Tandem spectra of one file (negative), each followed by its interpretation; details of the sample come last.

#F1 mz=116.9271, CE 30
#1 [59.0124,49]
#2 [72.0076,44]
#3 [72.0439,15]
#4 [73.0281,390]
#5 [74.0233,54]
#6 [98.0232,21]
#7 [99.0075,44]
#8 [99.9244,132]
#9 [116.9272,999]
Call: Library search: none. Formula: undetermined. Retention 333 s.

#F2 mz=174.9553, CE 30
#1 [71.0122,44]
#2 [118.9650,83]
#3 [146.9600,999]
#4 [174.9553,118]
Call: Reads as inorganic or metal-containing ion. Retention 334 s.

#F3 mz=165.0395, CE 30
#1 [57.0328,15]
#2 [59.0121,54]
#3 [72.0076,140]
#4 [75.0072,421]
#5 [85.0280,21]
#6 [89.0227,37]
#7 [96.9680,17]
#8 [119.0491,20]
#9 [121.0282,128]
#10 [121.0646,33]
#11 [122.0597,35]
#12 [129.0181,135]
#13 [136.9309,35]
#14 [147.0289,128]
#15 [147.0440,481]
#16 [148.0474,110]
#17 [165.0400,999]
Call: The ion is C5H9O6-. Retention 335 s.

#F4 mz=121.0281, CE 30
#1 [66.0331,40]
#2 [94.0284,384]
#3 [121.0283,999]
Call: Tentative composition C7H5O2-. This scan alone may not settle the call. Retention 336 s.

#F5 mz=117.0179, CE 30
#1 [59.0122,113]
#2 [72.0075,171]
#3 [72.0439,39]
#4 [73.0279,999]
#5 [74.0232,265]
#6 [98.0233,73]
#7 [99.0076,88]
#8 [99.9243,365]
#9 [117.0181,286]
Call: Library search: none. Formula: undetermined. Losses from the precursor: CO2 to 73.0279. By mass alone: 99.0076 C4H3O3-, 73.0279 C3H5O2-, 72.0075 C2H2NO2-, 59.0122 C2H3O2-. The spectrum may be mixed. Retention 336 s.

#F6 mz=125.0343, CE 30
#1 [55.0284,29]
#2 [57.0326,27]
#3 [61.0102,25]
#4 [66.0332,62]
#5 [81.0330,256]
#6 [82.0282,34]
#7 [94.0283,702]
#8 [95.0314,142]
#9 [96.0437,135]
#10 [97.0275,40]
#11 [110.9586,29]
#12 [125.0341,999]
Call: Likely formula C5H6N2O2 ([M-H]-, ion C5H5N2O2-). Retention 336 s.

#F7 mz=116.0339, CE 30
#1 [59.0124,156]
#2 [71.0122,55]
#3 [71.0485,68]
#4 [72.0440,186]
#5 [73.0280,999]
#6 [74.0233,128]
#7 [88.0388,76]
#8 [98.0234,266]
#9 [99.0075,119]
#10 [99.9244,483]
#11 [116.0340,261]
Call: Likely formula C4H7NO3 ([M-H]-, ion C4H6NO3-). This scan alone may not settle the call. The spectrum may be mixed. Retention 338 s.
Ranked candidates for C4H7NO3 [M-H]-: Succinamic acid, NC(=O)CCC(=O)O 0.40 | 3-amino-2-methyl-3-oxopropanoic acid, CC(C(N)=O)C(=O)O 0.04 | none of these 0.56
Peak formulas, by exact mass: 116.0340 C4H6NO3- precursor | 99.0075 C4H3O3- (loss of NH3) | 98.0234 C4H4NO2- (loss of H2O) | 88.0388 C3H6NO2- (loss of CO) | 74.0233 C2H4NO2- (loss of C2H2O) | 73.0280 C3H5O2- (loss of HNCO) | 72.0440 C3H6NO- (loss of CO2) | 71.0122 C3H3O2- (loss of CH3NO) | 59.0124 C2H3O2- (loss of C2H3NO)

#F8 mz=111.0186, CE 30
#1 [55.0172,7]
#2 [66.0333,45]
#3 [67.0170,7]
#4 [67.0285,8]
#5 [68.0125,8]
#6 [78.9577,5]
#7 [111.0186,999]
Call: Likely formula C4H4N2O2 ([M-H]-, ion C4H3N2O2-). Retention 338 s.

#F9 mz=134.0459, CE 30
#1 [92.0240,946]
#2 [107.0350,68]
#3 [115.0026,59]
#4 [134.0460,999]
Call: Tentative composition C4H8NO4-. This ion alone may not settle the call. Retention 339 s.

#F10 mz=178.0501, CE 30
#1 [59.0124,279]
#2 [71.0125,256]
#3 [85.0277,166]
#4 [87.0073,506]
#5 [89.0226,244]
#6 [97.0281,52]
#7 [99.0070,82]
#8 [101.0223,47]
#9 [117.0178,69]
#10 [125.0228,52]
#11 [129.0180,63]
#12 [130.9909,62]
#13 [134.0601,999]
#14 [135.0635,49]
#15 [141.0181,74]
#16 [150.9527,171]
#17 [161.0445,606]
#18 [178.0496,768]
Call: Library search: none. Formula: undetermined. Losses from the precursor: CO2 to 134.0601. By mass alone: 71.0125 C3H3O2-, 59.0124 C2H3O2-. Retention 340 s.

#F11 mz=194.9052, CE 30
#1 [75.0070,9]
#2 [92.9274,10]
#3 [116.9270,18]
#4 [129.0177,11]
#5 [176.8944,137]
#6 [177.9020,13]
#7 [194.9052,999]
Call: Reads as inorganic or metal-containing ion. Retention 340 s.

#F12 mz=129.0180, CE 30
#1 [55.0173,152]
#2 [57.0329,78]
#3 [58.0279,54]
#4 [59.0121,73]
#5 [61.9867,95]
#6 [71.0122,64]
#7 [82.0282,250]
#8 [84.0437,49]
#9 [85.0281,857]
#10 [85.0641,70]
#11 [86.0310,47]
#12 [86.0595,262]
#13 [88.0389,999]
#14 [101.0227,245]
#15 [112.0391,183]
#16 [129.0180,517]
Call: The ion is C5H5O4-. This scan alone may not settle the call. The spectrum may be mixed. Retention 341 s.

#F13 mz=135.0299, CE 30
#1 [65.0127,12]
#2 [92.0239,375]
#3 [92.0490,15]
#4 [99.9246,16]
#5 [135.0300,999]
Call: The ion is C5H3N4O-. Likely class: Imidazopyrimidines. This scan alone may not settle the call. Retention 341 s.
Peak formulas, by exact mass: 135.0300 C5H3N4O- precursor | 92.0239 C4H2N3- (loss of HNCO)

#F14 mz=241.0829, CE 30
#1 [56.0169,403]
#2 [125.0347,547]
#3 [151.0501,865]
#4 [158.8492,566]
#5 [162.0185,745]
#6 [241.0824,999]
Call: Tentatively Thymidine, Cc1cn(C2CC(O)C(CO)O2)c(=O)[nH]c1=O or a related isomer (C10H14N2O5, [M-H]-). Retention 342 s.
Ranked candidates for C10H14N2O5 [M-H]-: Thymidine, Cc1cn(C2CC(O)C(CO)O2)c(=O)[nH]c1=O 0.48 | none of these 0.52
Peak formulas, by exact mass: 241.0824 C10H13N2O5- precursor | 151.0501 C7H7N2O2- (loss of C3H6O3) | 125.0347 C5H5N2O2- (loss of C5H8O3)

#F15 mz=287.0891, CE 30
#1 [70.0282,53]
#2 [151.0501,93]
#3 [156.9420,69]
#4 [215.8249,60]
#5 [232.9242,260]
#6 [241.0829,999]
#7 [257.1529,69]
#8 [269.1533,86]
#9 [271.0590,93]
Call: The ion is C11H15N2O7-. This scan alone may not settle the call. Retention 342 s.

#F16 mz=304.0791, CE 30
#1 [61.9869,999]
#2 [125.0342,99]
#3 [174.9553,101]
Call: Tentative composition C13H15NNaO6-. This ion alone may not settle the call. Retention 343 s.

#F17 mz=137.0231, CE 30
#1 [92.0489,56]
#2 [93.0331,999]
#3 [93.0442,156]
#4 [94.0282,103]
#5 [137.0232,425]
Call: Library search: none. Ranked ion formulas (unconfirmed): C7H5O3-, score 0.91. Top candidate: [M-H]- of C7H6O3. Losses from the precursor: CO2 to 93.0331. The spectrum may be mixed. Retention 345 s.

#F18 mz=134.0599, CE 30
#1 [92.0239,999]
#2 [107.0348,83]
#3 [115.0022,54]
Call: Tentative composition C8H8NO-. The spectrum may be mixed. Retention 345 s.

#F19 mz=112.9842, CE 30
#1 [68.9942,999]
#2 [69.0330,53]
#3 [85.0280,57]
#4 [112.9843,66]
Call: Likely Trifluoroacetic acid, O=C(O)C(F)(F)F (C2HF3O2, [M-H]-). Likely class: Carboxylic acids and derivatives. Retention 347 s.
Ranked candidates for C2HF3O2 [M-H]-: Trifluoroacetic acid, O=C(O)C(F)(F)F 0.82 | none of these 0.18
Peak formulas, by exact mass: 112.9843 C2F3O2- precursor | 68.9942 CF3- (loss of CO2)

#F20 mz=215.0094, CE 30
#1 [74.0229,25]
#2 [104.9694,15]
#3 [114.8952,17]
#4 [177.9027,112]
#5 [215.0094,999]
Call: Reads as inorganic or metal-containing ion. Retention 347 s.

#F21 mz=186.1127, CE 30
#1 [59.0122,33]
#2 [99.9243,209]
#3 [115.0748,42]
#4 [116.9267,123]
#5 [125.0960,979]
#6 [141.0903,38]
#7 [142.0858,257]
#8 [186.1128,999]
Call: Tentatively 9-amino-9-oxononanoic acid, NC(=O)CCCCCCCC(=O)O (C9H17NO3, [M-H]-). This scan alone may not settle the call. Retention 348 s.
Ranked candidates for C9H17NO3 [M-H]-: 9-amino-9-oxononanoic acid, NC(=O)CCCCCCCC(=O)O 0.56 | 8-amino-2-methyl-8-oxooctanoic acid, CC(CCCCCC(N)=O)C(=O)O 0.04 | none of these 0.40
Peak formulas, by exact mass: 186.1128 C9H16NO3- precursor | 142.0858 C7H12NO2- (loss of C2H4O) | 125.0960 C8H13O- (loss of CH3NO2) | 115.0748 C6H11O2- (loss of C3H5NO)

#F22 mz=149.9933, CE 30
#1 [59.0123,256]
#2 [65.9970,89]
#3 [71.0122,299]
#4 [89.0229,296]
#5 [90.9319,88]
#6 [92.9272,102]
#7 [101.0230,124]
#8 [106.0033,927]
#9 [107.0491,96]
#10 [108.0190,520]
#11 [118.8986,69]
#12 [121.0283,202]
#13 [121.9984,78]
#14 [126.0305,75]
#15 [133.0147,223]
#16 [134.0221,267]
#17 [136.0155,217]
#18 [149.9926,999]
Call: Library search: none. Formula: undetermined. Losses from the precursor: CO2 to 106.0033. By mass alone: 89.0229 C3H5O3-, 71.0122 C3H3O2-, 59.0123 C2H3O2-. Possible markers: 89.0229 (lactate). Retention 349 s.

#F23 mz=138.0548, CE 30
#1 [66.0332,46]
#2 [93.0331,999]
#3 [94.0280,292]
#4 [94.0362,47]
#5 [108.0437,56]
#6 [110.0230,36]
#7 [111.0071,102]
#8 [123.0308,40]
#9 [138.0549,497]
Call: Likely formula C7H9NO2 ([M-H]-, ion C7H8NO2-). The spectrum may be mixed. Retention 349 s.
Ranked candidates for C7H9NO2 [M-H]-: 3,4-Dihydroxybenzylamine, NCc1ccc(O)c(O)c1 0.10 | none of these 0.90
Peak formulas, by exact mass: 138.0549 C7H8NO2- precursor | 108.0437 C6H6NO- (loss of CH2O) | 94.0280 C5H4NO- (loss of C2H4O) | 93.0331 C6H5O- (loss of CH3NO) | 66.0332 C4H4N- (loss of C3H4O2)

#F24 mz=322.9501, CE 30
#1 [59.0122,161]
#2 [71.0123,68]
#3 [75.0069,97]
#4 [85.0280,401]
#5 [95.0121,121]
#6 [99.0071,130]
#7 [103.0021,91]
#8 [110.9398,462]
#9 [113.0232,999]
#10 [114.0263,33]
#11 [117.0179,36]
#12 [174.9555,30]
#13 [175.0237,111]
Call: Tentatively Urochloralic acid, O=C(O)C1OC(OCC(Cl)(Cl)Cl)C(O)C(O)C1O or a related isomer (C8H11Cl3O7, [M-H]-). Likely class: Organooxygen compounds. Retention 349 s.
Ranked candidates for C8H11Cl3O7 [M-H]-: Urochloralic acid, O=C(O)C1OC(OCC(Cl)(Cl)Cl)C(O)C(O)C1O 0.33 | O=C(O)C1OC(OC(Cl)(Cl)CCl)C(O)C(O)C1O 0.12 | O=C(O)C1OC(OC(Cl)C(Cl)Cl)C(O)C(O)C1O (in silico) 0.05 | none of these 0.50
Peak formulas, by exact mass: 175.0237 C6H7O6- (loss of C2H3Cl3O) | 113.0232 C5H5O3- | 110.9398 C2HCl2O- | 103.0021 C3H3O4- | 99.0071 C4H3O3- | 95.0121 C5H3O2- | 85.0280 C4H5O2- | 75.0069 C2H3O3- | 71.0123 C3H3O2- | 59.0122 C2H3O2-

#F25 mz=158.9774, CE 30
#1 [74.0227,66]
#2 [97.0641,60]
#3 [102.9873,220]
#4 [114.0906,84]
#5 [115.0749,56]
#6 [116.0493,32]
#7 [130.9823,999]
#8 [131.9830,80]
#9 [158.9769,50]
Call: Likely magnesium adduct ion: MgC3H3O6-. Retention 349 s.

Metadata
Sample origin: Mus musculus
Acquired on: Thermo Q Exactive Orbitrap
Strain: C57BL/6
Material: kidney
Method: negative mode
Treatment: unilateral ischemia-reperfusion (UIR)
Time: day 21 after surgery
This injection: fg-4592(10 mg/kg): 10
Data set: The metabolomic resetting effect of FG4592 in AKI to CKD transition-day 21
